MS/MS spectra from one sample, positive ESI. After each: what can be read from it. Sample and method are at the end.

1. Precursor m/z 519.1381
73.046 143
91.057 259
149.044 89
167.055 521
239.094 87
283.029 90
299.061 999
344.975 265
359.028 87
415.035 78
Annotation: Reads as siloxane background ion. Observed at 623 s.

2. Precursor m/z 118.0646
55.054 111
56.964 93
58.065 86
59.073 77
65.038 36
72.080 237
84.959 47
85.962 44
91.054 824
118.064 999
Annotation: Tentative composition C8H8N+. Observed at 617 s.
Peak formulas, by exact mass: 65.038 C5H5+ (C3H3N lost); 91.054 C7H7+ (HCN lost)

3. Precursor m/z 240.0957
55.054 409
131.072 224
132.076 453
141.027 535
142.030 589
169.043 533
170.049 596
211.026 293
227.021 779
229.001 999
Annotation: Tentative composition C13H17ClNO+. The selected precursor is its M+2 isotope peak. Observed at 615 s.

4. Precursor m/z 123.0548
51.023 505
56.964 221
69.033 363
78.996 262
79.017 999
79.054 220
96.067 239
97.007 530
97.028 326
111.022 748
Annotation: Ion formula C6H7N2O+; adduct and structure open. A better scan would help confirm this. Much of the strong signal is not assigned to this ion. Observed at 622 s.

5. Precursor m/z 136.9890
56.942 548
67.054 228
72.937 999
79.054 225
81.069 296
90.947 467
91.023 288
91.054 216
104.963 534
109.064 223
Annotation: Likely iron adduct ion: FeC2H9O3+. Observed at 617 s.

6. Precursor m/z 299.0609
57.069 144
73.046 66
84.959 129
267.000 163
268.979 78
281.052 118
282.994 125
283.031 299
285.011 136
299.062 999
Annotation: Small ions: 57.069 C4H9+. No confident formula. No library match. Observed at 620 s.

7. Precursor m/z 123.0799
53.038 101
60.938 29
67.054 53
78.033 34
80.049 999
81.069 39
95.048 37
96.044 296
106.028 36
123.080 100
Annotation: Tentative composition C8H11O+. Another ion of the same compound would help confirm this. Much of the strong signal is not assigned to this ion. Observed at 615 s.

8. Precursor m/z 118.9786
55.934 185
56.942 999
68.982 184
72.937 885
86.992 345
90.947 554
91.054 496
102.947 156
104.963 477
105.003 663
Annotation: Likely iron adduct ion: FeC2H7O2+. Observed at 621 s.

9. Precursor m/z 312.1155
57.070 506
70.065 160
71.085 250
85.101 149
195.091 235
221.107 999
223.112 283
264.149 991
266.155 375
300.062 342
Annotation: Tentatively 6-piperazin-1-ylbenzo[b][1,4]benzothiazepine 11-oxide, O=S1c2ccccc2N=C(N2CCNCC2)c2ccccc21 (C17H17N3OS, [M+H]+). Observed at 621 s.

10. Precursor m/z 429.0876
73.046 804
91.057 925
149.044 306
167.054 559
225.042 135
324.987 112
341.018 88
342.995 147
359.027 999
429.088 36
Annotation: Reads as siloxane background ion. Observed at 619 s.

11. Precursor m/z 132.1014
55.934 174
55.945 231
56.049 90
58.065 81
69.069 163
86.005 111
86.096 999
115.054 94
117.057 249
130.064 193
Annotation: [M+H]+ of C6H13NO2; a weak lead is Isoleucine, CCC(C)C(N)C(=O)O or something close to it. Class: Carboxylic acids and derivatives. Observed at 620 s.
Candidates for C6H13NO2 [M+H]+, with the chance of each: 53% Isoleucine, CCC(C)C(N)C(=O)O; 5% Leucine, CC(C)CC(N)C(=O)O; 42% none of these
Peak formulas, by exact mass: 56.049 C3H6N+ (C3H8O2 lost); 58.065 C3H8N+ (C3H6O2 lost); 69.069 C5H9+ (CH5NO2 lost); 86.096 C5H12N+ (CH2O2 lost)

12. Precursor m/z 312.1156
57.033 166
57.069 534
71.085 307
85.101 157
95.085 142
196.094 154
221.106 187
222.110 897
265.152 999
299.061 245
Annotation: Tentative composition C17H18N3OS+. A better scan would help confirm this. Much of the strong signal is not assigned to this ion. Observed at 620 s.

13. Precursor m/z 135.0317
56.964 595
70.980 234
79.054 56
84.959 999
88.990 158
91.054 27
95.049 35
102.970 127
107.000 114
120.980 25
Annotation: Neutral losses: C2H4 to 107.000, C2H6O to 88.990. No confident formula. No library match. Observed at 624 s.

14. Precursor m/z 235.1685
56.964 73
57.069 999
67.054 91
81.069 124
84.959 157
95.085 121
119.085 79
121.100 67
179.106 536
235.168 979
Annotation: [M+H]+ of C15H22O2; a weak lead is 3,5-Ditert-butyl-4-hydroxybenzaldehyde, CC(C)(C)c1cc(C=O)cc(C(C)(C)C)c1O or something close to it. Observed at 615 s.
Candidates for C15H22O2 [M+H]+, with the chance of each: 36% 3,5-Ditert-butyl-4-hydroxybenzaldehyde, CC(C)(C)c1cc(C=O)cc(C(C)(C)C)c1O; 12% 3,5-Di-tert-butylsalicylaldehyde, CC(C)(C)c1cc(C=O)c(O)c(C(C)(C)C)c1; 52% none of these
Peak formulas, by exact mass: 57.069 C4H9+ (C11H14O2 lost); 67.054 C5H7+ (C10H16O2 lost); 81.069 C6H9+ (C9H14O2 lost); 95.085 C7H11+ (C8H12O2 lost); 119.085 C9H11+ (C6H12O2 lost); 121.100 C9H13+ (C6H10O2 lost); 179.106 C11H15O2+ (C4H8 lost); 235.168 C15H23O2+ (precursor)

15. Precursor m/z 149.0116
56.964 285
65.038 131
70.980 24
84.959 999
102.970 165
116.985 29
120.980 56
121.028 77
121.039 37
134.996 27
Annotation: Likely calcium adduct ion: CaC3H9O4+. A better scan would help confirm this. Observed at 620 s.

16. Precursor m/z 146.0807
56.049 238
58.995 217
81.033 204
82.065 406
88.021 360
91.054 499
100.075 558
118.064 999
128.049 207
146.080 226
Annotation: Tentative composition C6H12NO3+. Observed at 624 s.

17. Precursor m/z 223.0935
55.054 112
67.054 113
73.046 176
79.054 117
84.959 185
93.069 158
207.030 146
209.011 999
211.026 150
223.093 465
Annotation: Likely formula C10H16O4 ([M+Na]+, ion C10H16NaO4+). Much of the strong signal is not assigned to this ion. Observed at 624 s.

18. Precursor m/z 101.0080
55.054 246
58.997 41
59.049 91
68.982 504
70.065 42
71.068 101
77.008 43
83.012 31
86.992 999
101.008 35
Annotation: Likely magnesium adduct ion: MgC2H5O3+. Observed at 623 s.

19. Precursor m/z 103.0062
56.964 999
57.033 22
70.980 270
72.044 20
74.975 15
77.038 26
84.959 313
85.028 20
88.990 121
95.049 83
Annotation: Reads as inorganic or metal-containing ion. Observed at 623 s.

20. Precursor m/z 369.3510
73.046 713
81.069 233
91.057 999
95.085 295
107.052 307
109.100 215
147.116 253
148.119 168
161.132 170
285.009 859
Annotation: Ion formula C27H45+; adduct and structure open. A better scan would help confirm this. Much of the strong signal is not assigned to this ion. Observed at 623 s.

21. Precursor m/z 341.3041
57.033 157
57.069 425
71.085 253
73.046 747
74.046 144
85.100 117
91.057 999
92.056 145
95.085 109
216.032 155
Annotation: Ion formula C21H41O3+; adduct and structure open. A better scan would help confirm this. Much of the strong signal is not assigned to this ion. Observed at 617 s.

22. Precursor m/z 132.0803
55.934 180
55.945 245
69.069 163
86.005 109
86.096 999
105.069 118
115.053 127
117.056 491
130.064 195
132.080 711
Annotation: Ion formula C9H10N+; adduct and structure open. Observed at 619 s.

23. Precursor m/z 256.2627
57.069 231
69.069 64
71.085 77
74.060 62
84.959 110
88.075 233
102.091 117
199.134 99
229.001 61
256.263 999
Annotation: [M+H]+ of C16H33NO; probably Palmitamide, CCCCCCCCCCCCCCCC(N)=O or a near isomer. Class: Fatty Acyls. Observed at 624 s.
Candidates for C16H33NO [M+H]+, with the chance of each: 43% Palmitamide, CCCCCCCCCCCCCCCC(N)=O; 57% none of these
Peak formulas, by exact mass: 57.069 C4H9+ (C12H25NO lost); 69.069 C5H9+ (C11H25NO lost); 71.085 C5H11+ (C11H23NO lost); 74.060 C3H8NO+ (C13H26 lost); 88.075 C4H10NO+ (C12H24 lost); 102.091 C5H12NO+ (C11H22 lost); 256.263 C16H34NO+ (precursor)

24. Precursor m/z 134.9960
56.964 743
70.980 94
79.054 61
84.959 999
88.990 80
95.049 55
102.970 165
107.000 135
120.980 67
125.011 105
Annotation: Likely calcium adduct ion: CaC2H7O4+. Observed at 618 s.

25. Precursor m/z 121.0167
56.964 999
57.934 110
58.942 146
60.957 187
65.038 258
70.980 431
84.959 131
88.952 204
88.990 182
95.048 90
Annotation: Reads as inorganic or metal-containing ion. Observed at 618 s.

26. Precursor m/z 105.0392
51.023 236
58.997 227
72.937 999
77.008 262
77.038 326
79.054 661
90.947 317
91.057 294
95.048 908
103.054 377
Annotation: Neutral losses: C2H4 to 77.008, C2H6O to 58.997. No confident formula. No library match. Observed at 620 s.

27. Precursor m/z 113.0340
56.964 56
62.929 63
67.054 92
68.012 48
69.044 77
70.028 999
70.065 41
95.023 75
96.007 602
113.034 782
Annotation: Tentatively Uracil, O=c1cc[nH]c(=O)[nH]1 (C4H4N2O2, [M+H]+). Class: Diazines. Observed at 625 s.
Candidates for C4H4N2O2 [M+H]+, with the chance of each: 61% Uracil, O=c1cc[nH]c(=O)[nH]1; 39% none of these
Peak formulas, by exact mass: 68.012 C3H2NO+ (CH3NO lost); 69.044 C3H5N2+ (CO2 lost); 70.028 C3H4NO+ (HNCO lost); 95.023 C4H3N2O+ (H2O lost); 96.007 C4H2NO2+ (NH3 lost); 113.034 C4H5N2O2+ (precursor)

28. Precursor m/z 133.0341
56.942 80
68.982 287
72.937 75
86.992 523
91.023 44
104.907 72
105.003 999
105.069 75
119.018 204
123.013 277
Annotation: Likely magnesium adduct ion: MgC3H9O4+. Observed at 619 s.

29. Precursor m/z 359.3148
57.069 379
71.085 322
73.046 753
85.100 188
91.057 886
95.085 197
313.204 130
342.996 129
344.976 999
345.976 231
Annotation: Ion formula C21H43O4+; adduct and structure open. Much of the strong signal is not assigned to this ion. Observed at 622 s.

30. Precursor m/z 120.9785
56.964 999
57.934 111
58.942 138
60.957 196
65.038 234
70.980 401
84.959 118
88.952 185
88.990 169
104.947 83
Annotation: Reads as inorganic or metal-containing ion. A better scan would help confirm this. Observed at 622 s.

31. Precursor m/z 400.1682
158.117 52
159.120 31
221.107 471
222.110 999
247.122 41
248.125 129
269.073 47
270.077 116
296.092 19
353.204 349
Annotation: Tentative composition C21H26N3O3S+. Much of the strong signal is not assigned to this ion. Observed at 617 s.

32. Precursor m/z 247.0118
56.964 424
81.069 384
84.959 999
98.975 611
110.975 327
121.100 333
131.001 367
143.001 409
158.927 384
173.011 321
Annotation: Likely calcium adduct ion: CaC7H11O7+. Observed at 622 s.

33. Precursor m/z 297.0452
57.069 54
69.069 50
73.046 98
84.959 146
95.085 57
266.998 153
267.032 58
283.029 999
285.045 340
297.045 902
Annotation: Small ions: 95.085 C7H11+, 57.069 C4H9+. No confident formula. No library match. Observed at 622 s.

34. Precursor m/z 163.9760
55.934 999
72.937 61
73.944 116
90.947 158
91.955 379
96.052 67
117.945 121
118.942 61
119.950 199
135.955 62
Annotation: Reads as inorganic or metal-containing ion. Observed at 620 s.

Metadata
Organism: Homo sapiens
Acquired on: Orbitrap Fusion Lumos
Method: C18 HSS T3, positive mode
Extract: cold ethanol protein precipitation
Material: plasma (NIST SRM 1950)
Project: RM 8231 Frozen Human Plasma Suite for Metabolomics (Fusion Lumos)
